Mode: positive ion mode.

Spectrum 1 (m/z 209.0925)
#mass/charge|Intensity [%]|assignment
209.0927|69|precursor
181.0974|100|C9H13N2O2+ (CO lost)
153.1027|6|C8H13N2O+ (C2O2 lost)
125.0711|4|
84.0447|40|C4H6NO+ (C6H7NO2 lost)
Call: Ion formula C10H13N2O3+; adduct and structure open. This scan alone may not settle the call. Confidence 0.95. Elutes at 3.4 min.

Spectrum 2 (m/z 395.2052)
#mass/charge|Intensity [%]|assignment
377.1992|3|
377.1583|6|
359.1840|16|
341.1717|19|C16H25N2O6+ (3 H2O lost)
311.1602|100|C15H23N2O5+ (CH8O4 lost)
295.1662|4|
233.1501|17|C10H21N2O4+ (C6H10O5 lost)
215.1391|10|C10H19N2O3+ (C6H12O6 lost)
211.1442|4|
210.1124|7|C11H16NO3+ (C5H15NO6 lost)
184.0611|4|
182.0822|3|
140.0710|7|C7H10NO2+
136.0398|8|C7H6NO2+
132.1022|9|C6H14NO2+
110.0602|9|C6H8NO+
98.0601|7|C5H8NO+
86.0965|9|C5H12N+
81.0339|4|
Call: C16H31N2O9+; most likely C16H30N2O9 as [M+H]+. No structure assigned. Confidence 0.86. Elutes at 3.4 min.

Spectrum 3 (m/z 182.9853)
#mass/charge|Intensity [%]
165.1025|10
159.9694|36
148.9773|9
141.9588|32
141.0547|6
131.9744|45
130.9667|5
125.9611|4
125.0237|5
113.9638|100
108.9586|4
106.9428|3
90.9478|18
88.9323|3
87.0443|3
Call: Likely inorganic or metal-containing ion. Confidence 0.80. Elutes at 3.4 min.

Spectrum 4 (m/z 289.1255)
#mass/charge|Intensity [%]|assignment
289.1255|100|precursor
271.1643|3|
271.1148|13|C11H20NaO6+ (H2O lost)
257.0996|73|C10H18NaO6+ (CH4O lost)
225.0734|17|
199.0579|5|C7H12NaO5+ (C4H10O2 lost)
144.1019|11|
130.0865|3|
112.0757|4|
105.0700|31|C8H9+ (C3H13NaO7 lost)
98.0964|4|
90.9767|4|
Call: Best ion formula, uncertain: C11H22NaO7+. This scan alone may not settle the call. Confidence 0.65. Elutes at 3.4 min.

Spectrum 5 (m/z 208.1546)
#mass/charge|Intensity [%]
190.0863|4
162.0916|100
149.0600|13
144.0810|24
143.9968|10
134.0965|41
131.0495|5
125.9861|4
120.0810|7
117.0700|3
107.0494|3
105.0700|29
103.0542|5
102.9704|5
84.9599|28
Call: Best ion formula, uncertain: C9H22NO4+. This ion alone may not settle the call. Some main peaks are unassigned, so the spectrum may be mixed. Elutes at 3.5 min.

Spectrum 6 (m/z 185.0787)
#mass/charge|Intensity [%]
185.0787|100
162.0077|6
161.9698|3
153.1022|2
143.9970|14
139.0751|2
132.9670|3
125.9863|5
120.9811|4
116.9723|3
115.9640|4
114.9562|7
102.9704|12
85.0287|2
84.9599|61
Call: Ion formula C7H14NaO4+; adduct and structure open. This ion alone may not settle the call. Elutes at 3.5 min.

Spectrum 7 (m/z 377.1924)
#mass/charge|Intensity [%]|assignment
377.1909|15|precursor
359.1822|29|C16H27N2O7+ (H2O lost)
341.1713|100|C16H25N2O6+ (2 H2O lost)
323.1607|7|C16H23N2O5+ (3 H2O lost)
293.1496|83|C15H21N2O4+ (CH8O4 lost)
242.1025|7|C11H16NO5+ (C5H13NO3 lost)
231.0838|9|C5H15N2O8+ (C11H14 lost)
216.1235|60|C10H18NO4+ (C6H11NO4 lost)
215.1394|22|C10H19N2O3+ (C6H10O5 lost)
199.1204|5|
198.1128|12|C10H16NO3+ (C6H13NO5 lost)
196.0970|3|
194.0812|4|C10H12NO3+ (C6H17NO5 lost)
184.0964|5|C9H14NO3+ (C7H15NO5 lost)
180.1016|9|C10H14NO2+ (C6H15NO6 lost)
154.0863|3|
150.0917|22|C9H12NO+
116.0707|23|C5H10NO2+
97.0288|3|
Call: C16H29N2O8+; most likely C16H28N2O8 as [M+H]+. No structure assigned. Confidence 0.90. Elutes at 3.5 min.
Candidates for C16H28N2O8 [M+H]+, with the chance of each: 9% CC(C)C(NCC(=O)C(O)C(O)C(O)CO)C(=O)N1CCCC1C(=O)O (in silico); 5% CC(C)C(NCC1(O)OC(CO)C(O)C1O)C(=O)N1CCCC1C(=O)O (in silico); 86% none of these

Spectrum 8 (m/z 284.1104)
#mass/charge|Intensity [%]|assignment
284.1103|100|precursor
266.1388|17|
266.1003|3|C11H17NNaO5+ (H2O lost)
252.0870|4|
248.1271|3|
248.0893|2|
224.0900|1|C9H15NNaO4+ (C2H4O2 lost)
212.1037|1|
210.0871|2|
194.0787|10|C8H13NNaO3+ (C3H6O3 lost)
185.0419|6|C6H10NaO5+ (C5H9NO lost)
176.0688|1|
143.0319|1|
134.0963|2|C9H12N+ (C2H7NaO6 lost)
124.0393|5|C6H6NO2+ (C5H13NaO4 lost)
122.0578|2|C5H9NNaO+ (C6H10O5 lost)
116.0706|2|C5H10NO2+ (C6H9NaO4 lost)
105.0699|5|C8H9+ (C3H10NNaO6 lost)
97.0286|1|C5H5O2+ (C6H14NNaO4 lost)
Call: Best ion formula, uncertain: C11H19NNaO6+. Confidence 0.51. Elutes at 3.6 min.

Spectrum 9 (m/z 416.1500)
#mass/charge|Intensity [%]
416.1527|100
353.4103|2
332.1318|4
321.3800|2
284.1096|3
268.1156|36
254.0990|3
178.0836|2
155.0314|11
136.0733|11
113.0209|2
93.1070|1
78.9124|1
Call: Ranked ion formulas (unconfirmed): C20H27NNaO5S+, score 0.16. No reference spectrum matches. Elutes at 3.6 min.

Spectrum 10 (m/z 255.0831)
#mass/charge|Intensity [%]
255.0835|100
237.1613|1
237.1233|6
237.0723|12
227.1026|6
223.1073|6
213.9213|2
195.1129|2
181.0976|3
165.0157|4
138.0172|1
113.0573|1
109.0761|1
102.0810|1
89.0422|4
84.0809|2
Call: Neutral losses: H2O to 237.0723. Formula: undetermined. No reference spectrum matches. Elutes at 3.6 min.

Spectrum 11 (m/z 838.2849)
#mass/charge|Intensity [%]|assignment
745.6799|3|
461.1296|3|
419.1211|6|
418.9677|3|
382.7083|4|
349.1099|3|
275.0766|6|C11H15O8+
247.0815|16|C10H15O7+
229.0715|13|C10H13O6+
215.0550|34|C9H11O6+
205.0710|35|C8H13O6+
187.0601|41|C8H11O5+
173.0452|12|C7H9O5+
169.0496|35|C8H9O4+
145.0494|12|C6H9O4+
141.0550|4|
133.0504|4|C5H9O4+
127.0390|100|C6H7O3+
118.8541|3|
109.0286|39|C6H5O2+
108.9626|4|
99.0444|5|C5H7O2+
97.0287|21|C5H5O2+
85.0288|13|C4H5O2+
81.0339|13|C5H5O+
Call: Best ion formula, uncertain: C31H52NO25+. Confidence 0.81. Elutes at 3.7 min.

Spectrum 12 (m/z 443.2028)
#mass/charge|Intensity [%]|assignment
425.1909|10|C20H29N2O8+ (H2O lost)
407.1807|36|C20H27N2O7+ (2 H2O lost)
389.1706|24|C20H25N2O6+ (3 H2O lost)
359.1604|100|C19H23N2O5+ (CH8O4 lost)
281.1493|13|C14H21N2O4+ (C6H10O5 lost)
260.0917|14|
216.1231|22|C10H18NO4+
214.0866|5|C13H12NO2+
198.1122|11|C10H16NO3+
196.0972|4|C10H14NO3+
182.1174|12|C10H16NO2+
182.0820|10|C9H12NO3+
180.1022|8|C10H14NO2+
164.0462|5|
150.0916|37|C9H12NO+
136.0756|10|C8H10NO+
Call: C20H31N2O9+; most likely C20H30N2O9 as [M+H]+. No structure assigned. Confidence 0.84. Elutes at 3.7 min.
Candidates for C20H30N2O9 [M+H]+, with the chance of each: 10% CC(C)C(NCC1(O)OCC(O)C(O)C1O)C(=O)NC(Cc1ccc(O)cc1)C(=O)O; 6% CC(C)C(NCC(=O)C(O)C(O)C(O)CO)C(=O)NC(Cc1ccc(O)cc1)C(=O)O (in silico); 84% none of these

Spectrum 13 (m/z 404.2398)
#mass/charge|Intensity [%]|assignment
404.2400|25|precursor
386.2296|23|C18H32N3O6+ (H2O lost)
368.2187|20|C18H30N3O5+ (2 H2O lost)
350.2085|25|C18H28N3O4+ (3 H2O lost)
332.1964|10|C18H26N3O3+ (H8O4 lost)
320.1967|100|C17H26N3O3+ (CH8O4 lost)
254.1863|3|
242.1863|12|C12H24N3O2+ (C6H10O5 lost)
225.1598|26|C12H21N2O2+ (C6H13NO5 lost)
223.1442|50|C12H19N2O2+ (C6H15NO5 lost)
197.1644|6|C11H21N2O+
195.1492|81|C11H19N2O+
141.1023|7|C7H13N2O+
86.0966|6|C5H12N+
84.0809|10|C5H10N+
82.0654|22|C5H8N+
Call: C18H34N3O7+; most likely C18H33N3O7 as [M+H]+. No structure assigned. Confidence 0.89. Elutes at 3.7 min.

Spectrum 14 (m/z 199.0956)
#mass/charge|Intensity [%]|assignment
199.0949|37|precursor
167.1180|38|
158.1179|8|
153.1024|4|
145.0497|6|C6H9O4+ (C4H6 lost)
141.0910|3|
127.0391|28|C6H7O3+ (C4H8O lost)
125.0025|8|
112.0868|14|
109.0761|54|
109.0285|15|C6H5O2+ (C4H10O2 lost)
101.0598|26|C5H9O2+ (C5H6O2 lost)
100.0757|15|
99.0918|46|
99.0442|100|C5H7O2+ (C5H8O2 lost)
97.0285|7|C5H5O2+ (C5H10O2 lost)
83.0494|4|
81.0337|9|C5H5O+ (C5H10O3 lost)
Call: Ion formula C10H15O4+; adduct and structure open. This scan alone may not settle the call. Confidence 0.96. Elutes at 3.8 min.

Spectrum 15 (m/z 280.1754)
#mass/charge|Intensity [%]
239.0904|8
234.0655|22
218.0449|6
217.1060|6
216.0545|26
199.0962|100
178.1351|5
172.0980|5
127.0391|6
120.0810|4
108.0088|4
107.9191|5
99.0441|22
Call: Ranked ion formulas (unconfirmed): C12H26NO6+, score 0.37. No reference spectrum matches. Elutes at 3.8 min.

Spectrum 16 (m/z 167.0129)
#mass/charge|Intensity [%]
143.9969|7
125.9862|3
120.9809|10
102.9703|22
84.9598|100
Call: Likely inorganic or metal-containing ion. Confidence 0.80. Elutes at 3.8 min.

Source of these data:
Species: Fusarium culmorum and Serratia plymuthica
Instrument: Q-Exactive
Study design: Interaction between the fungus Fusarium culmorum and the bacterium Serratia plymuthica grown on PDA agar plates. Extracts from the interaction zone are compared with the monocultures and the medium alone using untargeted metabolomics.
Preparation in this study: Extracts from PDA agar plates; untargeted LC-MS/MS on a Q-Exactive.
Medium: PDA agar
Treatment: co-culture interaction zone
Dataset: Fusarium - Serratia Interaction
